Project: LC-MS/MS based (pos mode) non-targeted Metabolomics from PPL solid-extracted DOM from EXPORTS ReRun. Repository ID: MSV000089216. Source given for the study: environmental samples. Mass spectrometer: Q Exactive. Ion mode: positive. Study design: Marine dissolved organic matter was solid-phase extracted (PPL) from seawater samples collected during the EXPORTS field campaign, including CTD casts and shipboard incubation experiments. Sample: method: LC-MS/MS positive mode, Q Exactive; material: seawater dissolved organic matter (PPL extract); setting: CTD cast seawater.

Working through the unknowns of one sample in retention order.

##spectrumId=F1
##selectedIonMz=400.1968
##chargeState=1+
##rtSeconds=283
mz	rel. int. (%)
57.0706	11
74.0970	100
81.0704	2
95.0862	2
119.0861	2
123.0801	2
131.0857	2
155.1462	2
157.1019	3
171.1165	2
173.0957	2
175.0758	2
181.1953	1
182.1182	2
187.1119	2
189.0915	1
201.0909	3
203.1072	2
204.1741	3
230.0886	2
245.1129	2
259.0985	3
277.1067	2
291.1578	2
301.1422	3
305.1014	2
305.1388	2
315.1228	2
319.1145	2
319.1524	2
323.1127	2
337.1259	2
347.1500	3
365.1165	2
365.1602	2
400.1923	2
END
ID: Best ion formula, uncertain: C19H30NO8+.
Peak assignments: 57.0706 C4H9+

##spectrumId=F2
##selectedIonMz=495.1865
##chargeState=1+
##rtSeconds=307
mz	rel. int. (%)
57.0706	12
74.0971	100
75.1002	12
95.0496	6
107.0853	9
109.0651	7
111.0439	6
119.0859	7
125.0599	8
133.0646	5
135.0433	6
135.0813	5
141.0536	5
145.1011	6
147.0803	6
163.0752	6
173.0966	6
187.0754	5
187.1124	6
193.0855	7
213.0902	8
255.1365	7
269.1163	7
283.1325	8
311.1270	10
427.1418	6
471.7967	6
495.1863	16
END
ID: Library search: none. Formula: undetermined. By mass alone: 135.0813 C9H11O+, 125.0599 C7H9O2+, 119.0859 C9H11+, 111.0439 C6H7O2+, 109.0651 C7H9O+, 95.0496 C6H7O+, 74.0971 C4H12N+.

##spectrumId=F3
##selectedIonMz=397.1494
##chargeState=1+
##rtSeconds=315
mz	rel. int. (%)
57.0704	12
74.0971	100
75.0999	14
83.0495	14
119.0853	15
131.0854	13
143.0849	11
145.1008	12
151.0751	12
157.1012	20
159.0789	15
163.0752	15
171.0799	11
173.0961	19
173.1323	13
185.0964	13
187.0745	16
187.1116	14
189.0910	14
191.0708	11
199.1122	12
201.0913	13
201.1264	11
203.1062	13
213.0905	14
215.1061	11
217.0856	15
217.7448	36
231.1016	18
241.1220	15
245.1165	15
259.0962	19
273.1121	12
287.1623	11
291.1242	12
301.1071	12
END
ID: Best ion formula, uncertain: C19H25O9+.
Peak assignments: 57.0704 C4H9+; 83.0495 C5H7O+; 119.0853 C9H11+; 131.0854 C10H11+; 145.1008 C11H13+; 151.0751 C9H11O2+; 157.1012 C12H13+; 163.0752 C10H11O2+; 173.0961 C12H13O+; 173.1323 C13H17+; 185.0964 C13H13O+; 187.1116 C13H15O+; 189.0910 C12H13O2+; 191.0708 C11H11O3+; 199.1122 C14H15O+; 201.0913 C13H13O2+; 217.0856 C13H13O3+; 231.1016 C14H15O3+; 273.1121 C16H17O4+; 291.1242 C16H19O5+; 301.1071 C17H17O5+
Structure candidates for C19H24O9 [M+H]+, most likely first: Hirsutolide, CC(=O)OCC1=C2C(=CC3(C)CCC(O)(O3)C(C)(O)CC2OC(C)=O)OC1=O (38%); CC1=CC2OC3C(OC(=O)CCC(=O)O)CC(C)(C34CO4)C2(CO)C(O)C1=O (6%); something else (56%)

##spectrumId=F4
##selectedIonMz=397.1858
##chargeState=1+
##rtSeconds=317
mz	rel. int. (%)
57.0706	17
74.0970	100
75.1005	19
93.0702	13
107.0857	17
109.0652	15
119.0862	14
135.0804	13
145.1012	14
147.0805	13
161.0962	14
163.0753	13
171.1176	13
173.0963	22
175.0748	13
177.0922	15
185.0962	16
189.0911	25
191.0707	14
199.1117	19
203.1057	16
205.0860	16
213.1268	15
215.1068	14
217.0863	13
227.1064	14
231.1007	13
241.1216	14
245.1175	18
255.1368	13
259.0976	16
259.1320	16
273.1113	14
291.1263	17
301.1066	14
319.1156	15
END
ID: Best ion formula, uncertain: C20H29O8+.
Peak assignments: 57.0706 C4H9+; 93.0702 C7H9+; 107.0857 C8H11+; 109.0652 C7H9O+; 119.0862 C9H11+; 135.0804 C9H11O+; 145.1012 C11H13+; 147.0805 C10H11O+; 161.0962 C11H13O+; 163.0753 C10H11O2+; 171.1176 C13H15+; 173.0963 C12H13O+; 177.0922 C11H13O2+; 185.0962 C13H13O+; 189.0911 C12H13O2+; 191.0707 C11H11O3+; 199.1117 C14H15O+; 205.0860 C12H13O3+; 215.1068 C14H15O2+; 217.0863 C13H13O3+; 245.1175 C15H17O3+

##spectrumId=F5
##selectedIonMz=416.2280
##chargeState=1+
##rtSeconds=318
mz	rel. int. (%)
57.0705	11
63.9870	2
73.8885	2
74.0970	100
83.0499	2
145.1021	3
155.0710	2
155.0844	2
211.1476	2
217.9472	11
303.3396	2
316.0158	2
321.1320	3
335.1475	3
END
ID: Best ion formula, uncertain: C20H34NO8+.
Peak assignments: 57.0705 C4H9+; 74.0970 C4H12N+

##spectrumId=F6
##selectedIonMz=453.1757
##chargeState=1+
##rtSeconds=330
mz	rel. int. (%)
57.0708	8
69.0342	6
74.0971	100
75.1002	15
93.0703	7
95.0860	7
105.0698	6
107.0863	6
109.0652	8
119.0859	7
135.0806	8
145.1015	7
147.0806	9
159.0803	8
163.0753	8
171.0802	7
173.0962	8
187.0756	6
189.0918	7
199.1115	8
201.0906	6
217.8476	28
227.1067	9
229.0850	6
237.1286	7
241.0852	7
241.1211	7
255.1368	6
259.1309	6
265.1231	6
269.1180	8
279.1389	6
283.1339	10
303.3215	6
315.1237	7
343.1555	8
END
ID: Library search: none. Formula: undetermined. By mass alone: 173.0962 C12H13O+, 145.1015 C11H13+, 135.0806 C9H11O+, 119.0859 C9H11+, 109.0652 C7H9O+, 107.0863 C8H11+, 105.0698 C8H9+, 95.0860 C7H11+, 93.0703 C7H9+, 74.0971 C4H12N+, 69.0342 C4H5O+.

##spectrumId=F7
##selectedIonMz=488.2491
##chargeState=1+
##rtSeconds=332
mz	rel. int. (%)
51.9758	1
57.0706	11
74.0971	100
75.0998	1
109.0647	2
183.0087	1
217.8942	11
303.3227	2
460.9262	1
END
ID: Best ion formula, uncertain: C23H38NO10+.
Peak assignments: 57.0706 C4H9+; 74.0971 C4H12N+

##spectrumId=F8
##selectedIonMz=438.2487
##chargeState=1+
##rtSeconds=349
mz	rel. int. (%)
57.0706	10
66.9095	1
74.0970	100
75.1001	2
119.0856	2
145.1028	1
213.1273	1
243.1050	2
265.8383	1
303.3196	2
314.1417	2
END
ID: Best ion formula, uncertain: C23H36NO7+.
Peak assignments: 57.0706 C4H9+; 74.0970 C4H12N+

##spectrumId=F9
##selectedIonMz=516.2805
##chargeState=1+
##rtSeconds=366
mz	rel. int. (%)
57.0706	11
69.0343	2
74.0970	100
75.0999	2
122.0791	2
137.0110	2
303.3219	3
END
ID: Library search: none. Ranked ion formulas (unconfirmed): C25H42NO10+ (56% of fragment height). By mass alone: 74.0970 C4H12N+.

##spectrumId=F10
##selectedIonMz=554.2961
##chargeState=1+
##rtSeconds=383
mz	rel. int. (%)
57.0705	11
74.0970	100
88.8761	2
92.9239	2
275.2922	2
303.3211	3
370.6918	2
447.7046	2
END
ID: Best ion formula, uncertain: C28H44NO10+. A better scan would help confirm this.
Peak assignments: 57.0705 C4H9+; 74.0970 C4H12N+

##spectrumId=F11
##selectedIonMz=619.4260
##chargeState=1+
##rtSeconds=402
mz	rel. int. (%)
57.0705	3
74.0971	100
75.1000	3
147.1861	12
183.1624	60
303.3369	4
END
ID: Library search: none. Ranked ion formulas (unconfirmed): C42H55N2O2+ (74% of fragment height). If right, neutral C42H54N2O2, [M+H]+. By mass alone: 74.0971 C4H12N+.

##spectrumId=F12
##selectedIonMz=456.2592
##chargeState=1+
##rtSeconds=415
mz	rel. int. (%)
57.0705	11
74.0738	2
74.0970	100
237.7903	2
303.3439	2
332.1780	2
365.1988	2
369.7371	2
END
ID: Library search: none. Ranked ion formulas (unconfirmed): C23H38NO8+ (69% of fragment height). By mass alone: 74.0970 C4H12N+, 57.0705 C4H9+.

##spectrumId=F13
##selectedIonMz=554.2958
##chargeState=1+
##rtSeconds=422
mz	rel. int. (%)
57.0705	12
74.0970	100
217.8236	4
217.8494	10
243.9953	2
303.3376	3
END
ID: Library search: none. Ranked ion formulas (unconfirmed): C28H44NO10+ (63% of fragment height). By mass alone: 74.0970 C4H12N+, 57.0705 C4H9+.

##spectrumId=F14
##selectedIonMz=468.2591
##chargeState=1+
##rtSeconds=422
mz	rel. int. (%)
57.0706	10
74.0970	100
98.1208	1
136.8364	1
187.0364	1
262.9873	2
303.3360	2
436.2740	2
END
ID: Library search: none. Ranked ion formulas (unconfirmed): C24H38NO8+ (48% of fragment height). By mass alone: 74.0970 C4H12N+.

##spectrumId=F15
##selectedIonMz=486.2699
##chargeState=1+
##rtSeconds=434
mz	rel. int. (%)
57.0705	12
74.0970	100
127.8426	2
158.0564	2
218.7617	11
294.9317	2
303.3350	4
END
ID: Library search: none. Ranked ion formulas (unconfirmed): C24H40NO9+ (59% of fragment height). By mass alone: 74.0970 C4H12N+, 57.0705 C4H9+.

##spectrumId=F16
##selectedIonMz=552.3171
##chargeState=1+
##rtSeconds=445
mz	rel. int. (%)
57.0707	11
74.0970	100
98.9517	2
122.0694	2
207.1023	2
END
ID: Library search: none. Ranked ion formulas (unconfirmed): C29H46NO9+ (65% of fragment height). By mass alone: 74.0970 C4H12N+.
